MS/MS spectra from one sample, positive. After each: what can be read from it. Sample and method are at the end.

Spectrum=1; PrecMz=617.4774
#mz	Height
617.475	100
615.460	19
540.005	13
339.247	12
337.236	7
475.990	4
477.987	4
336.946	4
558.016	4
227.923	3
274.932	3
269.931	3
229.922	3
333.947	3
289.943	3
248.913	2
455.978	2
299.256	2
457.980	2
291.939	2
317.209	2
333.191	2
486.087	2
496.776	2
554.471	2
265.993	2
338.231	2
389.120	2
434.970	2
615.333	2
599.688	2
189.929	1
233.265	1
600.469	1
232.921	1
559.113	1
Best ion formula, uncertain: C36H66NaO6+. A better scan would help confirm this. Elutes at 344 s.

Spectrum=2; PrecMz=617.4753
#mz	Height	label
617.475	100	C36H66NaO6+ (precursor)
339.250	11
615.458	8
337.233	6	C18H34NaO4+
540.007	3
340.258	3
335.215	1
393.972	1
338.235	1
247.934	1
455.998	1
477.987	1
341.257	1
614.448	1
558.010	1
266.930	1
361.231	1	C20H34NaO4+
329.237	1
Ion C36H66NaO6+, likely [M+Na]+ of C36H66O6; structure open. (p = 0.82). Elutes at 344 s.

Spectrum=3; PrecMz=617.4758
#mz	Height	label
617.476	100	C36H66NaO6+ (precursor)
615.459	7
339.250	7
337.236	6
315.135	2
340.258	2
540.001	2
477.985	2
330.249	1
558.014	1
329.242	1	C20H34NaO2+
338.234	1
614.451	1
335.220	1
301.119	1
455.986	1
289.943	1
615.380	1
351.956	1
Ion C36H66NaO6+, likely [M+Na]+ of C36H66O6; structure open. (p = 0.81). Elutes at 345 s.

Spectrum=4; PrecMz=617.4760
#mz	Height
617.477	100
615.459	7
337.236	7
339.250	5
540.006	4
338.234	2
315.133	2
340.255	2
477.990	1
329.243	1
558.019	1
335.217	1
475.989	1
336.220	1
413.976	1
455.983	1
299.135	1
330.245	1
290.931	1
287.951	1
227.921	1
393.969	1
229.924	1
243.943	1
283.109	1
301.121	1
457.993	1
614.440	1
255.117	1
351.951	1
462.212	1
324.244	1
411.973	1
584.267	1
Best ion formula, uncertain: C36H66NaO6+. Elutes at 346 s.

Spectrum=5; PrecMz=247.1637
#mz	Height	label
124.085	100	C6H10N3+ (loss of C6H9N3)
125.091	22
247.166	10	C12H19N6+ (precursor)
148.088	7	C8H10N3+ (loss of C4H9N3)
189.114	6	C10H13N4+ (loss of C2H6N2)
206.141	6	C10H16N5+ (loss of C2H3N)
217.032	5
232.883	5
Best ion formula, uncertain: C12H19N6+. (p = 0.85). Elutes at 349 s.

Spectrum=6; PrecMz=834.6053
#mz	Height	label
184.071	100	C5H15NO4P+
834.603	53	C48H85NO8P+ (precursor)
831.571	39
830.572	37
832.582	22
648.504	22	C35H71NO7P+ (loss of C13H14O)
771.505	16
146.982	12
185.070	12
647.501	11	C36H72O7P+ (loss of C12H13NO)
733.123	9
343.121	8
801.782	8
831.443	8
832.644	7
772.532	7	C45H75NO7P+ (loss of C3H10O)
633.300	7
719.091	7
797.301	7
722.501	7
435.923	6
111.082	6
770.128	6
501.252	6
664.940	6
497.287	5
500.984	5
756.483	5
773.514	5
566.315	5
607.254	5
737.018	5
739.040	5
428.884	5
508.177	5
530.216	5
Best ion formula, uncertain: C48H85NO8P+. (p = 0.58). Elutes at 350 s.

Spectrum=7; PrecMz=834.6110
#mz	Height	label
184.073	100	C5H15NO4P+
830.574	37
831.568	30
834.602	28	C48H85NO8P+ (precursor)
832.579	22
648.513	13
146.984	9	C4H4O4P+
185.068	8
771.486	8
361.233	8
772.488	8
832.630	7
647.498	6	C36H72O7P+ (loss of C12H13NO)
625.512	6
575.502	6
510.031	6
113.131	5	C8H17+
239.237	5	C16H31O+
263.072	5	C17H11O3+
693.161	5
597.453	4
339.296	4
A weak lead: PC 40:6, C48H84NO8P, [M+H]+. A better scan would help confirm this. (p = 0.61). Elutes at 351 s.

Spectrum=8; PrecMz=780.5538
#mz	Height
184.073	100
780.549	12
Best ion formula, uncertain: C42H80NNaO8P+. Class: Glycerophospholipids. (p = 0.62). Elutes at 352 s.

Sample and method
Sample origin: Homo sapiens
Instrument: maXis
Preparation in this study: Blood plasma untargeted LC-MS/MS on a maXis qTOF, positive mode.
Run details: time: 005 min after dosing; material: blood plasma; treatment: probe drugs (omeprazole, dextromethorphan, caffeine, midazolam); method: LC-MS/MS positive mode maXis; clinical group: before antibiotics
Dataset: INN - Drug Metabolism Blood
MassIVE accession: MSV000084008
